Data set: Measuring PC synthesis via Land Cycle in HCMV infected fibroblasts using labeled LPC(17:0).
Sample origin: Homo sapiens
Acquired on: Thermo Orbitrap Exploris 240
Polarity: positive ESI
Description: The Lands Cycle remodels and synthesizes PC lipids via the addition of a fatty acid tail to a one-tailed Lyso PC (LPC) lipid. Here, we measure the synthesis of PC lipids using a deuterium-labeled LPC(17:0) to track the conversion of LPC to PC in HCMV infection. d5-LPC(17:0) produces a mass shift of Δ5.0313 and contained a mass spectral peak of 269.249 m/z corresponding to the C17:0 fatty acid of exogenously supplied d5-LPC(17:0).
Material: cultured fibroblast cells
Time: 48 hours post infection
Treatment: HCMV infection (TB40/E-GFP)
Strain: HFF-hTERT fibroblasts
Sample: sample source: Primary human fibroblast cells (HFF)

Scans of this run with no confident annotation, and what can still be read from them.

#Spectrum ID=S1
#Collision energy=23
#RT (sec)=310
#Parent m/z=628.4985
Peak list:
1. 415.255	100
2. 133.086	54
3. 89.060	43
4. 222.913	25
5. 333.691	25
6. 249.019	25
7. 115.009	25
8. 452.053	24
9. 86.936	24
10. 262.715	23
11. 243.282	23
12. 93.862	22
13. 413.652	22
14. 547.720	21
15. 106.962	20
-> Ion formula probably C32H70NO10+. A better scan would help confirm this. Much of the strong signal is not assigned to this ion.

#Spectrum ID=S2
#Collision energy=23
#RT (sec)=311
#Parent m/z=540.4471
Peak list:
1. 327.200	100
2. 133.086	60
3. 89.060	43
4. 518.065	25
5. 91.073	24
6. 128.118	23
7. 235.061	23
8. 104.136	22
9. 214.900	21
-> Likely formula C28H58O8 ([M+NH4]+, ion C28H62NO8+).
Chance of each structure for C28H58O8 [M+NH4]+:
  CCCCCCCCCCCCCCOCCOCCOCCOCCOCCOCCOCCO: 27%
  CCCCCCCCCCCCC(C)OCCOCCOCCOCCOCCOCCOCCO (in silico): 3%
  not listed: 70%
Fragment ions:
  m/z 327.200 C14H31O8+

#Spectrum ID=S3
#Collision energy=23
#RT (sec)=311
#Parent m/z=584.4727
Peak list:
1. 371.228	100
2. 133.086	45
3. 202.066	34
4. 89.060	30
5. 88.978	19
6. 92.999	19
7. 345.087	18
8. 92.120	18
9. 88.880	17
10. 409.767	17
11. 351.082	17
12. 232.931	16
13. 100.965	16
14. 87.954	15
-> Ion formula probably C30H66NO9+.

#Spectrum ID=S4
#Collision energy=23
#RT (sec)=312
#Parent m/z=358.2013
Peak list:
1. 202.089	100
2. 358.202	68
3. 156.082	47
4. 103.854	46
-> Composition C21H28NO4+; not identified further. A better scan would help confirm this.

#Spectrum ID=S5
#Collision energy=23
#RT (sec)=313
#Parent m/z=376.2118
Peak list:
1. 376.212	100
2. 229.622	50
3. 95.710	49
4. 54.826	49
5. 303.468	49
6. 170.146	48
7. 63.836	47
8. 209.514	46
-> Ion formula probably C21H30NO5+. A better scan would help confirm this. Much of the strong signal is not assigned to this ion.

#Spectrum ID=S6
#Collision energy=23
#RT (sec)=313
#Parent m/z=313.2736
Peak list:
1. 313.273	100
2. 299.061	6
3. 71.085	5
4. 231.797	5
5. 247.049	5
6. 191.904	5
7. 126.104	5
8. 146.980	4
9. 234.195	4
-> Composition C19H37O3+; not identified further. A better scan would help confirm this.

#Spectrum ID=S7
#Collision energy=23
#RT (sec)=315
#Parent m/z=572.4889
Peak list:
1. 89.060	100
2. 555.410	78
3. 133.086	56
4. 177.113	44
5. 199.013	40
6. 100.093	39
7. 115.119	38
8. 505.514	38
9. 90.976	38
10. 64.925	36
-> Composition C33H66NO6+; not identified further. A better scan would help confirm this. Much of the strong signal is not assigned to this ion.

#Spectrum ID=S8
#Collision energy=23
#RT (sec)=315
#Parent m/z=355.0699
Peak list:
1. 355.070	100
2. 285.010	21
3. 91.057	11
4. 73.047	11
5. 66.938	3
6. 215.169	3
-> Reads as siloxane background ion. A better scan would help confirm this.

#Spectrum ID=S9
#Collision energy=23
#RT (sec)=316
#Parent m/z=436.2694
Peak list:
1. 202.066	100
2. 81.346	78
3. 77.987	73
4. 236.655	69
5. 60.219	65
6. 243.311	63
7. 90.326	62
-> Ion formula probably C24H38NO6+. A better scan would help confirm this. Much of the strong signal is not assigned to this ion.

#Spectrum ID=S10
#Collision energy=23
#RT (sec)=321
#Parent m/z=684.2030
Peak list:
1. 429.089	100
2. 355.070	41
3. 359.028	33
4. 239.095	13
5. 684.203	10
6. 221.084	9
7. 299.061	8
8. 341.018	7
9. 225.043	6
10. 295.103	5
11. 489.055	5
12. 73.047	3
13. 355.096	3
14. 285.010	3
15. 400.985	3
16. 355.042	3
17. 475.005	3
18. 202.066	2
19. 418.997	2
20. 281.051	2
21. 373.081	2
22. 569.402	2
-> Reads as siloxane background ion.

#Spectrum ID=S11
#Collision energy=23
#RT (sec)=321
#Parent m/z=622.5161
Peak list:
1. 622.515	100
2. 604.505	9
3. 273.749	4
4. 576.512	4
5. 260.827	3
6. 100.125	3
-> Reads as inorganic or metal-containing ion.

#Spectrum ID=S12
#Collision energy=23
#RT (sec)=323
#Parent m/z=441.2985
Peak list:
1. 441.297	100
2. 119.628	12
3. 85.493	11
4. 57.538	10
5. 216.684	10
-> Ion formula probably C26H42NaO4+. This ion alone may not settle the call. The spectrum may be mixed.

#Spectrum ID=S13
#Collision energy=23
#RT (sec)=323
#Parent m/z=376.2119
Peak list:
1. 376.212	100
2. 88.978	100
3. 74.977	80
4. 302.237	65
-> Ion formula probably C21H30NO5+. This ion alone may not settle the call. Much of the strong signal is not assigned to this ion.

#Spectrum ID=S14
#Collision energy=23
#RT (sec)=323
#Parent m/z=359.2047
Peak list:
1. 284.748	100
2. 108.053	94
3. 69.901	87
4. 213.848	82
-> Ion formula probably C21H28NO4+. What was isolated is the M+1 isotope of that ion. The spectrum may be mixed.

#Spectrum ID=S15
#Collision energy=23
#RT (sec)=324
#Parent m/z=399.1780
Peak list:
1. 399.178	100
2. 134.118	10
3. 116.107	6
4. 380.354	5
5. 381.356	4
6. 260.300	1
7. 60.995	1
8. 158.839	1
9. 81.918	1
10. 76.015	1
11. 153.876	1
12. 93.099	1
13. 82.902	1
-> No annotation.

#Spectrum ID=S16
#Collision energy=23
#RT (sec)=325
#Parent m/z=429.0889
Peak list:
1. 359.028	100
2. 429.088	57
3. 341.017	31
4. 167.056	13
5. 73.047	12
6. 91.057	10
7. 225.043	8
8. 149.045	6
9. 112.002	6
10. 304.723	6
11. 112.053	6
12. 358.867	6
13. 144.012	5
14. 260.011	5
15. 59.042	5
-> Reads as siloxane background ion.

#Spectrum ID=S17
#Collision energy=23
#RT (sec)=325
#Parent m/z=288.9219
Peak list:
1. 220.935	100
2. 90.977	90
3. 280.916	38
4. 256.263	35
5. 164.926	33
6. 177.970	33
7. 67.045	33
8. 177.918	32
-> Reads as inorganic or metal-containing ion.

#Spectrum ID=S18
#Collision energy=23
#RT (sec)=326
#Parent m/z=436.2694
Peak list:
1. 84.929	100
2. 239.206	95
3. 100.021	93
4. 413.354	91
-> Ion formula probably C24H38NO6+. A better scan would help confirm this. Much of the strong signal is not assigned to this ion.

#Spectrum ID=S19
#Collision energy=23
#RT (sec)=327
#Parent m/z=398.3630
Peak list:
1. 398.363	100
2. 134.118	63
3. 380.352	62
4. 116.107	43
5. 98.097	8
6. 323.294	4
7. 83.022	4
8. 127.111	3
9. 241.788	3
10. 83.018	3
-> Tentatively the lipid FA 18:1 amide of diisopropanolamine (C24H47NO3, [M+H]+).
Fragment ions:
  m/z 398.363 C24H48NO3+ precursor
  m/z 380.352 C24H46NO2+ (H2O lost)
  m/z 323.294 C21H39O2+ (C3H9NO lost)
  m/z 134.118 C6H16NO2+
  m/z 127.111 C8H15O+
  m/z 116.107 C6H14NO+
  m/z 98.097 C6H12N+

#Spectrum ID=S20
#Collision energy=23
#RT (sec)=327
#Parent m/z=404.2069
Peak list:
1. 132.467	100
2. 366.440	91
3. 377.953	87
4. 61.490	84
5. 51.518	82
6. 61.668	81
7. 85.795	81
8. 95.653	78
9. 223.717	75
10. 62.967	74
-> Ion formula probably C22H30NO6+. A better scan would help confirm this. Much of the strong signal is not assigned to this ion.

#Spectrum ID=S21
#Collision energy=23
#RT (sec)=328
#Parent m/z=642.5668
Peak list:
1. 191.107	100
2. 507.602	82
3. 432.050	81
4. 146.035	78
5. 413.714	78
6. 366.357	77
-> Ion formula probably C38H76NO6+. A better scan would help confirm this. Much of the strong signal is not assigned to this ion.

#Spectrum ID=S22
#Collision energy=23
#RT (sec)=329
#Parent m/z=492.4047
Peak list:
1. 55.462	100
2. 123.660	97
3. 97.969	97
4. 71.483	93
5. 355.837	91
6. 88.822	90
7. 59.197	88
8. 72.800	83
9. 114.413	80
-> Ion formula probably C30H54NO4+. A better scan would help confirm this. Much of the strong signal is not assigned to this ion.
